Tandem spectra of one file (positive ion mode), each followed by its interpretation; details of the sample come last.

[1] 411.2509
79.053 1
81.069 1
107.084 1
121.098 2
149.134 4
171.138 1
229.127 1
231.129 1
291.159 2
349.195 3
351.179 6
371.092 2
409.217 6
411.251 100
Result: Fragments with one fitting formula: 81.069 C6H9+. No formula scored well. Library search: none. Elutes at 5.1 min.

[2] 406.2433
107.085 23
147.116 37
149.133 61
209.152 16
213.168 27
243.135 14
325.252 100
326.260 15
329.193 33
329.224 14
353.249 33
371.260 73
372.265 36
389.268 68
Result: Ion formula probably C19H36NO8+. A better scan would help confirm this. Much of the strong signal is not assigned to this ion. Elutes at 5.1 min.

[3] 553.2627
131.086 13 C10H11+
145.102 16 C11H13+
171.142 10
173.133 47 C13H17+
233.155 11
373.196 11 C20H30NaO5+
374.208 8 C20H31NaO5+•
433.219 18
435.192 10
493.248 21
494.238 10
495.217 23 C23H36NaO10+
551.245 9
553.262 100 C26H42NaO11+ precursor
Result: Ion formula probably C26H42NaO11+. Elutes at 5.1 min.

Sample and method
Species: Homo sapiens
Mass spectrometer: maXis impact HD
Extract: 90% ethanol-water
Method: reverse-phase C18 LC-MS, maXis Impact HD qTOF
Material: stool (fecal swab)
Data set: American Gut Phase 1 - Metabolomics
Accession: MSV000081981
